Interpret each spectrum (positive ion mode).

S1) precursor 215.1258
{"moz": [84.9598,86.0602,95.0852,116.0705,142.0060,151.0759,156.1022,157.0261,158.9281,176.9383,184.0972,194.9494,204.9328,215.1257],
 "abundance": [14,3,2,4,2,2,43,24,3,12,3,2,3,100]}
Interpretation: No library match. No formula scored well. Fragments with one fitting formula: 95.0852 C7H11+. Eluted at 1.7 min.

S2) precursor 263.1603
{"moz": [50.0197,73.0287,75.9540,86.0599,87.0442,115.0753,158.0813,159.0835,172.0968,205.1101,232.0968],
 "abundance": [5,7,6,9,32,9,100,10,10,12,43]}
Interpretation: Best ion formula, uncertain: C11H23N2O5+. (p = 0.80). Eluted at 1.7 min.
Peak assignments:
- 172.0968: C8H14NO3+ loss of C3H9NO2
- 158.0813: C7H12NO3+
- 115.0753: C6H11O2+
- 87.0442: C4H7O2+
- 86.0599: C4H8NO+
- 73.0287: C3H5O2+
Candidates, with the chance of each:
- NCCOCCOCCNC(=O)CCCC(=O)O as [M+H]+ (0.06)
- 2-(butanoylamino)-5-ethoxy-5-oxopentanoic acid, CCCC(=O)NC(CCC(=O)OCC)C(=O)O as [M+NH4]+ (0.06)
- other (0.88)

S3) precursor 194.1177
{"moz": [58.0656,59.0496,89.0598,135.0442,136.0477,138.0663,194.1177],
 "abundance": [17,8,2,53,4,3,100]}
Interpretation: Tentatively (4-carboxyphenyl)methyl-trimethylazanium, C[N+](C)(C)Cc1ccc(C(=O)O)cc1 or a related isomer (C11H16NO2, [M]+). (p = 0.52). Eluted at 1.7 min.
Peak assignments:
- 194.1177: C11H16NO2+ precursor
- 135.0442: C8H7O2+ loss of C3H9N
- 59.0496: C3H7O+
- 58.0656: C3H8N+
Candidates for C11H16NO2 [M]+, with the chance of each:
- (4-carboxyphenyl)methyl-trimethylazanium, C[N+](C)(C)Cc1ccc(C(=O)O)cc1 (0.39)
- (3-carboxyphenyl)methyl-trimethylazanium, C[N+](C)(C)Cc1cccc(C(=O)O)c1 (0.06)
- other (0.55)

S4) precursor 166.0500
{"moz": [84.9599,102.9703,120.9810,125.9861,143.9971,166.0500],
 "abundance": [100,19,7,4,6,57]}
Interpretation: Likely calcium adduct ion: CaC2H12N3O3+. (p = 0.59). Eluted at 1.7 min.

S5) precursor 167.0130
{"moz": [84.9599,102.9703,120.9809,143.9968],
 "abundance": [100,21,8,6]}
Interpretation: Likely calcium adduct ion: CaC5H7N2O2+. (p = 0.89). Eluted at 1.7 min.

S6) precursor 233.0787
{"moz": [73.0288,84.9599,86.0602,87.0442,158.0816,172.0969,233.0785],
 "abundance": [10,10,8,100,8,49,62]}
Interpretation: Likely formula C11H14O4 ([M+Na]+, ion C11H14NaO4+). This scan alone may not settle the call. (p = 0.72). Eluted at 1.8 min.
Peak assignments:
- 233.0785: C11H14NaO4+ precursor
- 87.0442: C4H7O2+
- 73.0288: C3H5O2+

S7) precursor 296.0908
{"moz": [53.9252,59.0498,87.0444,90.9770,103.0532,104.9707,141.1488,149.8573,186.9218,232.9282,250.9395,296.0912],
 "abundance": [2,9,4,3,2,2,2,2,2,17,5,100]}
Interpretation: Likely inorganic or metal-containing ion. This scan alone may not settle the call. (p = 0.77). Eluted at 1.8 min.

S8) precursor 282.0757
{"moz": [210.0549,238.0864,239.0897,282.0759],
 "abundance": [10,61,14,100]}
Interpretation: Likely formula C16H11NO4 ([M+H]+, ion C16H12NO4+). (p = 0.80). Eluted at 1.8 min.
Peak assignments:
- 282.0759: C16H12NO4+ precursor
- 238.0864: C15H12NO2+ loss of CO2
- 210.0549: C13H8NO2+ loss of C3H4O2

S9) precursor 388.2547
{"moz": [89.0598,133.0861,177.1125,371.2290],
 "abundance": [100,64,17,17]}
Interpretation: [M+NH4]+ of C16H34O9; best candidate, uncertain: Octaethylene glycol, OCCOCCOCCOCCOCCOCCOCCOCCO. Class: Organooxygen compounds. (p = 0.52). Eluted at 1.8 min.
Peak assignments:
- 371.2290: C16H35O9+ loss of NH3
- 177.1125: C8H17O4+
- 133.0861: C6H13O3+
- 89.0598: C4H9O2+
Candidates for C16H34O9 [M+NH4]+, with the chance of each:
- Octaethylene glycol, OCCOCCOCCOCCOCCOCCOCCOCCO (0.52)
- other (0.48)

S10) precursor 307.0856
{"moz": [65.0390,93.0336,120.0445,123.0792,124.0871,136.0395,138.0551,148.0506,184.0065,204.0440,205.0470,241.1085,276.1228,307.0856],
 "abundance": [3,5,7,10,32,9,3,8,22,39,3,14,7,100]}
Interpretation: [M+H]+ of C13H14N4O3S, probably Cc1cc(C)nc(NS(=O)(=O)c2ccc(NC=O)cc2)n1. (p = 0.73). Eluted at 1.8 min.
Peak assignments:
- 307.0856: C13H15N4O3S+ precursor
- 241.1085: C13H13N4O+ loss of H2O2S
- 204.0440: C6H10N3O3S+
- 184.0065: C7H6NO3S+ (*S(=O)(=O)c1ccc(NC=O)cc1)
- 148.0506: C7H6N3O+
- 138.0551: C7H8NO2+
- 136.0395: C7H6NO2+
- 124.0871: C6H10N3+ (*Nc1nc(C)cc(C)n1)
- 123.0792: C6H9N3+•
- 120.0445: C7H6NO+ (*c1ccc(NC=O)cc1)
- 93.0336: C6H5O+
- 65.0390: C5H5+
Candidates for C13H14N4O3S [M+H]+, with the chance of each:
- Cc1cc(C)nc(NS(=O)(=O)c2ccc(NC=O)cc2)n1 (0.73)
- other (0.27)

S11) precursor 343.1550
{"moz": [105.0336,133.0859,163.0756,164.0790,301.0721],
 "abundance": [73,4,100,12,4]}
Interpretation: [M+H]+ of C20H22O5; best candidate, uncertain: Di(propylene glycol) dibenzoate, CC(COCC(C)OC(=O)c1ccccc1)OC(=O)c1ccccc1. Class: Benzene and substituted derivatives. (p = 0.60). Eluted at 1.8 min.
Peak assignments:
- 163.0756: C10H11O2+
- 105.0336: C7H5O+
Candidates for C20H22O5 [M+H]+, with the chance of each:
- Di(propylene glycol) dibenzoate, CC(COCC(C)OC(=O)c1ccccc1)OC(=O)c1ccccc1 (0.60)
- 2-(2-benzoyloxypropoxy)propyl benzoate, CC(COC(=O)c1ccccc1)OCC(C)OC(=O)c1ccccc1 (0.11)
- 3-(3-benzoyloxypropoxy)propyl benzoate, O=C(OCCCOCCCOC(=O)c1ccccc1)c1ccccc1 (0.10)
- 2-(1-benzoyloxypropan-2-yloxy)propyl benzoate, CC(COC(=O)c1ccccc1)OC(C)COC(=O)c1ccccc1 (0.09)
- other (0.10)

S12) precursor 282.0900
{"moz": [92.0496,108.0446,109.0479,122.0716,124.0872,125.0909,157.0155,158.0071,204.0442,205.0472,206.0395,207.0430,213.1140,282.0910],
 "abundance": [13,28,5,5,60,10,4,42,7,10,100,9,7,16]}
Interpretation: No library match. Candidate ion formulas, none certain: C12H16N3O3S+, score 0.60. The first would be C12H15N3O3S as [M+H]+. If C12H16N3O3S+: peaks explained: 206.0395 C9H8N3OS+, 204.0442 C6H10N3O3S+, 124.0872 C6H10N3+, 122.0716 C6H8N3+, 108.0446 C6H6NO+, 92.0496 C6H6N+. Eluted at 1.8 min.

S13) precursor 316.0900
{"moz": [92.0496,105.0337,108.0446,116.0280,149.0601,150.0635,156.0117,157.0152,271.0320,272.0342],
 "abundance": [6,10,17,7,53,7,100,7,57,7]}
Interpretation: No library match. No formula scored well. Losses from the precursor: C2H7N to 271.0320. Fragments with one fitting formula: 92.0496 C6H6N+. Eluted at 1.9 min.

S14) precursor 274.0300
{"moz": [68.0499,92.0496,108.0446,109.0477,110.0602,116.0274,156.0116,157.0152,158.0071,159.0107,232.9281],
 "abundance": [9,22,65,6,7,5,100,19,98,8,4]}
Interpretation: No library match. Candidate ion formulas, none certain: C11H13ClNO3S+, score 0.12. Fragments with one fitting formula: 92.0496 C6H6N+, 68.0499 C4H6N+. Eluted at 1.9 min.

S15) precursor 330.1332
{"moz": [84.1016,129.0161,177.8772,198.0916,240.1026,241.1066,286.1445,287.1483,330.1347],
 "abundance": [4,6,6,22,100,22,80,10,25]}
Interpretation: Likely formula C18H19NO5 ([M+H]+, ion C18H20NO5+). (p = 0.73). Eluted at 1.9 min.
Peak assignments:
- 330.1347: C18H20NO5+ precursor
- 286.1445: C17H20NO3+ loss of CO2
- 240.1026: C15H14NO2+ loss of C3H6O3
- 198.0916: C13H12NO+

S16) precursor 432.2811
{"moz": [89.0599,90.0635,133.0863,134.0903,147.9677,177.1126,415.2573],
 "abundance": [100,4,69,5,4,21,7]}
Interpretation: [M+NH4]+ of C18H38O10, probably Nonaethylene glycol, OCCOCCOCCOCCOCCOCCOCCOCCOCCO. Class: Organooxygen compounds. (p = 0.87). Eluted at 1.9 min.
Peak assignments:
- 415.2573: C18H39O10+ loss of NH3
- 177.1126: C8H17O4+ (*CCOCCOCCOCCO)
- 133.0863: C6H13O3+ (*CCOCCOCCO)
- 89.0599: C4H9O2+ (*CCOCCO)
Candidates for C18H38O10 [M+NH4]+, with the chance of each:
- Nonaethylene glycol, OCCOCCOCCOCCOCCOCCOCCOCCOCCO (0.87)
- other (0.13)

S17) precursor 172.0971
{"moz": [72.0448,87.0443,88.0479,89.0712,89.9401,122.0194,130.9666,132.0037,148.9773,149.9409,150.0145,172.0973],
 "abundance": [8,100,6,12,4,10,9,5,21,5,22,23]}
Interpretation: Best ion formula, uncertain: C8H14NO3+. (p = 0.72). Eluted at 1.9 min.
Peak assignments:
- 172.0973: C8H14NO3+ precursor
- 87.0443: C4H7O2+ loss of C4H7NO
- 72.0448: C3H6NO+

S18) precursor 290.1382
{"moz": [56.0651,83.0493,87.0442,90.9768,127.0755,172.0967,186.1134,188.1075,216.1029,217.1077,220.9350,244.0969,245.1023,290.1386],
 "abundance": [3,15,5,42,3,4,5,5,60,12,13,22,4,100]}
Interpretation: Likely formula C16H19NO4 ([M+H]+, ion C16H20NO4+). (p = 0.75). Eluted at 1.9 min.
Peak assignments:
- 290.1386: C16H20NO4+ precursor
- 244.0969: C14H14NO3+ loss of C2H6O
- 216.1029: C13H14NO2+ loss of C3H6O2
- 188.1075: C12H14NO+
- 186.1134: C9H16NO3+
- 172.0967: C8H14NO3+
- 127.0755: C7H11O2+
- 87.0442: C4H7O2+
- 83.0493: C5H7O+

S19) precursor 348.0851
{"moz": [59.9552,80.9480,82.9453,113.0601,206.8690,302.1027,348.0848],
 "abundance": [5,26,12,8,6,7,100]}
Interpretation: Ion formula C18H15NNaO5+; adduct and structure open. This ion alone may not settle the call. Eluted at 2.0 min.

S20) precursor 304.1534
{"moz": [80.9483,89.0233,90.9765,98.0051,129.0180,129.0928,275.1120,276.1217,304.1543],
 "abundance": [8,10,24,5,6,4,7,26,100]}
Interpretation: Best ion formula, uncertain: C17H22NO4+. This scan alone may not settle the call. Eluted at 2.0 min.

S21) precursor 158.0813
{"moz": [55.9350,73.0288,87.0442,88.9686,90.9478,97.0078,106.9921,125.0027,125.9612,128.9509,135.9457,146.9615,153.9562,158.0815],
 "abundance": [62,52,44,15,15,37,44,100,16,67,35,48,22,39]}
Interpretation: Best ion formula, uncertain: C7H12NO3+. Some main peaks are unassigned, so the spectrum may be mixed. Eluted at 2.0 min.

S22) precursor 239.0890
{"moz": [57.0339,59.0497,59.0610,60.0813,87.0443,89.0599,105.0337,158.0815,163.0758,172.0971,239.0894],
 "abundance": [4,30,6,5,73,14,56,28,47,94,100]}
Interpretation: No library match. No formula scored well. Fragments with one fitting formula: 89.0599 C4H9O2+, 87.0443 C4H7O2+, 59.0610 C2H7N2+, 59.0497 C3H7O+. Eluted at 2.0 min.

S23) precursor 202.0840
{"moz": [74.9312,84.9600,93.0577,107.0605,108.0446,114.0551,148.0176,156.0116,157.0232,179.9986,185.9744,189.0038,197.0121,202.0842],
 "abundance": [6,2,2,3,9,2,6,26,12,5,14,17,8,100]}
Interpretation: Ion formula C10H13NNaO2+; adduct and structure open. This ion alone may not settle the call. Eluted at 2.0 min.

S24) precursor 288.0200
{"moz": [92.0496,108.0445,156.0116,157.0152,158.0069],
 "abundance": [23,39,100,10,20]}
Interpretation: [M+H]+ of C10H10ClN3O3S; best candidate, uncertain: Cc1onc(NS(=O)(=O)c2ccc(N)cc2)c1Cl. (p = 0.67). Eluted at 2.1 min.
Peak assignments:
- 156.0116: C6H6NO2S+
- 108.0445: C6H6NO+
- 92.0496: C6H6N+
Candidates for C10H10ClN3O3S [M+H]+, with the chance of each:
- Cc1onc(NS(=O)(=O)c2ccc(N)cc2)c1Cl (0.67)
- other (0.33)

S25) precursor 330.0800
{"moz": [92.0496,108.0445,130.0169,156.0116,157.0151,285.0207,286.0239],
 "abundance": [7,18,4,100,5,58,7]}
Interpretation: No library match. Candidate ion formulas, none certain: C17H16NO4S+, score 0.59. The first would be C17H15NO4S as [M+H]+. If C17H16NO4S+: fragments: 285.0207 C15H9O4S+, 156.0116 C6H6NO2S+, 108.0445 C6H6NO+, 92.0496 C6H6N+. Eluted at 2.1 min.

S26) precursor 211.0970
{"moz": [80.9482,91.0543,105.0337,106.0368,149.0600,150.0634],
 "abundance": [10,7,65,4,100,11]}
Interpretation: Tentatively 2-(2-Hydroxyethoxy)ethyl benzoate, O=C(OCCOCCO)c1ccccc1 or a related isomer (C11H14O4, [M+H]+). Class: Benzene and substituted derivatives. (p = 0.52). Eluted at 2.1 min.
Peak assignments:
- 149.0600: C9H9O2+ loss of C2H6O2
- 105.0337: C7H5O+
- 91.0543: C7H7+
Candidates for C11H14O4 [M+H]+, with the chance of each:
- 2-(2-Hydroxyethoxy)ethyl benzoate, O=C(OCCOCCO)c1ccccc1 (0.44)
- other (0.56)

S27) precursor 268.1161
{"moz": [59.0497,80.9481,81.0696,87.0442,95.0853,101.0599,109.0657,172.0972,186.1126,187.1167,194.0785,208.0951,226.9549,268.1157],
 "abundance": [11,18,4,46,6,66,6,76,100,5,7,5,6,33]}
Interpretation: Likely formula C11H19NO5 ([M+Na]+, ion C11H19NNaO5+). Class: Carboxylic acids and derivatives. This ion alone may not settle the call. (p = 0.85). Eluted at 2.1 min.
Peak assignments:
- 268.1157: C11H19NNaO5+ precursor
- 208.0951: C9H15NNaO3+ loss of C2H4O2
- 194.0785: C8H13NNaO3+ loss of C3H6O2
- 186.1126: C9H16NO3+ loss of C2H3NaO2
- 172.0972: C8H14NO3+ loss of C3H5NaO2
- 109.0657: C7H9O+
- 101.0599: C5H9O2+
- 95.0853: C7H11+
- 87.0442: C4H7O2+
- 81.0696: C6H9+
- 59.0497: C3H7O+

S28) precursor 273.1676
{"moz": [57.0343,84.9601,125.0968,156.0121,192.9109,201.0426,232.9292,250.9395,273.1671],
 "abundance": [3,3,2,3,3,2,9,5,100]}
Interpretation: Likely inorganic or metal-containing ion. (p = 0.80). Eluted at 2.1 min.

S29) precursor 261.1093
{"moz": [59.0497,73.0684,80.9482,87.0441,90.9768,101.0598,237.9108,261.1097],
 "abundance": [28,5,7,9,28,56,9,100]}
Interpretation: Likely formula C13H18O4 ([M+Na]+, ion C13H18NaO4+). This ion alone may not settle the call. (p = 0.77). Eluted at 2.1 min.
Peak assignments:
- 261.1097: C13H18NaO4+ precursor
- 101.0598: C5H9O2+
- 87.0441: C4H7O2+
- 59.0497: C3H7O+

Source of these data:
Source: Homo sapiens
Mass spectrometer: Q Exactive
Run details: method: C18 reverse phase, positive ESI, Q Exactive; extract: ethanol-water (9:1); run type: standard
Accession: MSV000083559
